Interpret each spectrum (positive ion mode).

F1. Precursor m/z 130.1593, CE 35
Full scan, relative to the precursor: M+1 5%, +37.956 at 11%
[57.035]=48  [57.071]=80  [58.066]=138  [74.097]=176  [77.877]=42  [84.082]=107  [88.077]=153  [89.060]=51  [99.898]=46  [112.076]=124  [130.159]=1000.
Neutral losses: C4H8 to 74.097. Assigned ions: 74.097 C4H12N+, 58.066 C3H8N+, 57.071 C4H9+. Composition C8H20N+; not identified further. RT = 1521 s

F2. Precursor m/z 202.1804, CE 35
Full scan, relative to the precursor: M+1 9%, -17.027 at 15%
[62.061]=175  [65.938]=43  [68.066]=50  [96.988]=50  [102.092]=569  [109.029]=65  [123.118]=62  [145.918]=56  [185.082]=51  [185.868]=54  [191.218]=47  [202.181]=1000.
Main product ions: 102.092 C5H12NO+, 62.061 C2H8NO+. Likely 4-Hydroxy-1-(2-hydroxyethyl)-2,2,6,6-tetramethylpiperidine, CC1(C)CC(O)CC(C)(C)N1CCO (C11H23NO2, [M+H]+). Likely class: Piperidines. RT = 1487 s.
Chance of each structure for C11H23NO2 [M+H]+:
4-Hydroxy-1-(2-hydroxyethyl)-2,2,6,6-tetramethylpiperidine, CC1(C)CC(O)CC(C)(C)N1CCO: 0.74
1-(2-hydroxyethyl)-2,2,5,6-tetramethylpiperidin-4-ol, CC1C(O)CC(C)(C)N(CCO)C1C: 0.04
1-(2-hydroxyethyl)-2,2,5,5-tetramethylpiperidin-4-ol, CC1(C)CN(CCO)C(C)(C)CC1O: 0.04
other: 0.18

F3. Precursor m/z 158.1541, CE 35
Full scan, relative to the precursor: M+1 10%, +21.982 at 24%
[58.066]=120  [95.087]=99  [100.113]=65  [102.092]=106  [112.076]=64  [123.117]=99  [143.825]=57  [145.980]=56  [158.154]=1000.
Neutral losses: H2O + NH3 to 123.117, C4H8 to 102.092. Fragments: 123.117 C9H15+, 102.092 C5H12NO+, 100.113 C6H14N+, 95.087 C7H11+, 58.066 C3H8N+. Ion formula probably C9H20NO+. RT = 1489 s.
Chance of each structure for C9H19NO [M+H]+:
2,2,6,6-Tetramethyl-4-piperidinol, CC1(C)CC(O)CC(C)(C)N1: 0.13
other: 0.87

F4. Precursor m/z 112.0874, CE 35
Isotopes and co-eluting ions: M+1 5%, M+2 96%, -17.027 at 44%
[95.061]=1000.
Neutral losses: NH3 to 95.061. C5H10N3+; most likely C5H9N3 as [M+H]+. No structure assigned. RT = 1528 s

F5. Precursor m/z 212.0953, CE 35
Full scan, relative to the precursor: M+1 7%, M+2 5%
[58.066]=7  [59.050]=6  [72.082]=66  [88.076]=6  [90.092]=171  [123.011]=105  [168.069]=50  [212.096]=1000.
Main product ions: 123.011 C3H7O3S+, 90.092 C4H12NO+, 72.082 C4H10N+. Composition C7H18NO4S+; not identified further. Likely class: Organic sulfonic acids and derivatives. RT = 1499 s.
Chance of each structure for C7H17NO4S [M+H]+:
C[N+](C)(CCO)CCCS(=O)(=O)[O-]: 0.30
other: 0.70

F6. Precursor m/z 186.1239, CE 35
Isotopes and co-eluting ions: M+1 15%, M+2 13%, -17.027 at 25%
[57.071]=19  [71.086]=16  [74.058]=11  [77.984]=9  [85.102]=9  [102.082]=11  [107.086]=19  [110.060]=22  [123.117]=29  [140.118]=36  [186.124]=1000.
Neutral losses: CH2O2 to 140.118. Fragment formulas: 140.118 C7H14N3+, 110.060 C6H8NO+, 71.086 C5H11+, 57.071 C4H9+. Ion formula probably C8H16N3O2+. RT = 1489 s

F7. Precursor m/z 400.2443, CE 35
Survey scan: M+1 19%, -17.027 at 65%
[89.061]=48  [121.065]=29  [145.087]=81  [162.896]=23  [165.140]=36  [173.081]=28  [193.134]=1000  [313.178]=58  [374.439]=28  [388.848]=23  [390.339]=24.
Tentative formulas, best first: C19H34N3O6+, score 0.30. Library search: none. RT = 1487 s

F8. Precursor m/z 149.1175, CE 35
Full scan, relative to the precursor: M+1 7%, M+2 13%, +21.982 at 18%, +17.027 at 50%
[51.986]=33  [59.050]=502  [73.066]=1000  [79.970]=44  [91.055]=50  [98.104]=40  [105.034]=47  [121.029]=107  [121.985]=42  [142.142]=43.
Ion formula probably C7H17O3+. This spectrum alone may not be enough to confirm it. RT = 1525 s.
Chance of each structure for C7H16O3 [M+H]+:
1-(1-methoxypropan-2-yloxy)propan-2-ol, COCC(C)OCC(C)O: 0.15
other: 0.85

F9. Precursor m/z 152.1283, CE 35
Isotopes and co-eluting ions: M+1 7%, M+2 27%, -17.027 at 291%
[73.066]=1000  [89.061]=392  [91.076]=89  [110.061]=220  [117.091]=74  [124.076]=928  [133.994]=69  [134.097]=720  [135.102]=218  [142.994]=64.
Peaks explained: 117.091 C6H13O2+, 91.076 C4H11O2+, 89.061 C4H9O2+, 73.066 C4H9O+. [M+NH4]+ of C6H14O3; a weak lead is 2-(2-Ethoxyethoxy)ethanol, CCOCCOCCO or something close to it. RT = 1506 s

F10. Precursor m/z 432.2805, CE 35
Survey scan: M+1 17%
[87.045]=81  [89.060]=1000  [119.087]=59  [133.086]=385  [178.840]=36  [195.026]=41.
Assigned ions: 133.086 C6H13O3+, 89.060 C4H9O2+. Likely Nonaethylene glycol, OCCOCCOCCOCCOCCOCCOCCOCCOCCO (C18H38O10, [M+NH4]+). Likely class: Organooxygen compounds. RT = 1499 s.
Chance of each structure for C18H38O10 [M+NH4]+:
Nonaethylene glycol, OCCOCCOCCOCCOCCOCCOCCOCCOCCO: 0.85
other: 0.15

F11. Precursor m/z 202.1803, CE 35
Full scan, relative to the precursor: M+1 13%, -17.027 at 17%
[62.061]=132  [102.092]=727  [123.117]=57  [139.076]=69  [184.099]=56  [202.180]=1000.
Fragment formulas: 102.092 C5H12NO+, 62.061 C2H8NO+. [M+H]+ of C11H23NO2; best candidate, uncertain: 4-Hydroxy-1-(2-hydroxyethyl)-2,2,6,6-tetramethylpiperidine, CC1(C)CC(O)CC(C)(C)N1CCO. RT = 1530 s.
Chance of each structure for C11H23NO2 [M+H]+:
4-Hydroxy-1-(2-hydroxyethyl)-2,2,6,6-tetramethylpiperidine, CC1(C)CC(O)CC(C)(C)N1CCO: 0.63
1-(methoxymethyl)-2,2,6,6-tetramethylpiperidin-4-ol, COCN1C(C)(C)CC(O)CC1(C)C: 0.03
other: 0.34

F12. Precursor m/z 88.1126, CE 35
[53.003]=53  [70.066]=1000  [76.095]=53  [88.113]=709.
Ion formula probably C5H14N+. The spectrum may be mixed. RT = 1492 s

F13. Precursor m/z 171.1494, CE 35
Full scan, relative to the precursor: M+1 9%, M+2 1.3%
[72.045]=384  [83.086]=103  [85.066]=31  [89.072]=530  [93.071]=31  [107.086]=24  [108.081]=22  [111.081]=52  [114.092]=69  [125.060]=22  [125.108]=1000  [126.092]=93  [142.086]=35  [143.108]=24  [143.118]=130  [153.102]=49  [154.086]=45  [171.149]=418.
Neutral losses: C2H4 to 143.118, C2H6O to 125.108. Main product ions: 125.108 C7H13N2+, 89.072 C3H9N2O+, 72.045 C3H6NO+. C9H19N2O+; most likely C9H18N2O as [M+H]+. No structure assigned. RT = 1499 s

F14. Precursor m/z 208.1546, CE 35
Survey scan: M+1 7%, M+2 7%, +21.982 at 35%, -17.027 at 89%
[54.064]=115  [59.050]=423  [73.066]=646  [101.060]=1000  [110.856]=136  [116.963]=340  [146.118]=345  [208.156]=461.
Ion formula probably C9H22NO4+. RT = 1506 s

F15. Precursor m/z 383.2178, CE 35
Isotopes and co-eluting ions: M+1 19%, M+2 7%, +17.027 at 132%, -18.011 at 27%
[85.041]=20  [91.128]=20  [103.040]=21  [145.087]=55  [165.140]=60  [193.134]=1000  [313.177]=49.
Tentative formulas, best first: C19H31N2O6+, score 0.36. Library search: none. RT = 1523 s

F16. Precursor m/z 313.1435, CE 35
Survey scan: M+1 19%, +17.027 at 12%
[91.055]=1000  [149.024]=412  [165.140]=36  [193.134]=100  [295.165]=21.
Fragments: 149.024 C8H5O3+, 91.055 C7H7+. [M+H]+ of C19H20O4; probably Benzyl butyl phthalate, CCCCOC(=O)c1ccccc1C(=O)OCc1ccccc1 or a near isomer. Likely class: Benzene and substituted derivatives. RT = 1506 s.
Chance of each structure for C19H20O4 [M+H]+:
Benzyl butyl phthalate, CCCCOC(=O)c1ccccc1C(=O)OCc1ccccc1: 0.86
other: 0.14

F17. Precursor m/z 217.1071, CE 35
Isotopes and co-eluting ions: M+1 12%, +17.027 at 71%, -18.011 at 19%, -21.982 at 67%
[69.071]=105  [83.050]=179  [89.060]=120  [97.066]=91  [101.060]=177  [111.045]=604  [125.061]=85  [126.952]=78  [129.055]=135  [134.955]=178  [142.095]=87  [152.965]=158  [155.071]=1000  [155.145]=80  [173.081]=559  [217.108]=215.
Fragments: 173.081 C8H13O4+, 155.071 C8H11O3+, 129.055 C6H9O3+, 111.045 C6H7O2+, 101.060 C5H9O2+, 83.050 C5H7O+. [M+H]+ of C10H16O5; a weak lead is Lactone G (AA-DEG), O=C1CCCCC(=O)OCCOCCO1 or something close to it. RT = 1492 s.
Chance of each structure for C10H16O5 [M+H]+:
Lactone G (AA-DEG), O=C1CCCCC(=O)OCCOCCO1: 0.30
other: 0.70

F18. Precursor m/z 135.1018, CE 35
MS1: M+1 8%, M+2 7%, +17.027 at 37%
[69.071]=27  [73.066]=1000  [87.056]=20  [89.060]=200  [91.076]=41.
Neutral losses: C2H6O to 89.060. Assigned ions: 91.076 C4H11O2+, 89.060 C4H9O2+, 73.066 C4H9O+. [M+H]+ of C6H14O3; best candidate, uncertain: 2-(2-Ethoxyethoxy)ethanol, CCOCCOCCO. Likely class: Organooxygen compounds. RT = 1503 s.
Chance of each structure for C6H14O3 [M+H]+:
2-(2-Ethoxyethoxy)ethanol, CCOCCOCCO: 0.53
other: 0.47

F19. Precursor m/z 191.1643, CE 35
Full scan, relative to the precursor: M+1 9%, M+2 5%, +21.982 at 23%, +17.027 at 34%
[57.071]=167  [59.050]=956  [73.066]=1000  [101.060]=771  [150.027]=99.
Assigned ions: 101.060 C5H9O2+, 73.066 C4H9O+, 59.050 C3H7O+, 57.071 C4H9+. C10H23O3+; most likely C10H22O3 as [M+H]+. No structure assigned. RT = 1504 s.
Chance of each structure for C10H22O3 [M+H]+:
4-(3-propoxypropoxy)butan-1-ol, CCCOCCCOCCCCO: 0.28
CC(C)OCCCCOCCCO (in silico): 0.03
other: 0.69

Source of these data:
Source: Mus musculus
Acquired on: Thermo Q Exactive Orbitrap
Material: primary NK cells from spleen
Treatment: IL-2 and IL-15 stimulation
Title: Primary human and mouse NK cell metabolomics
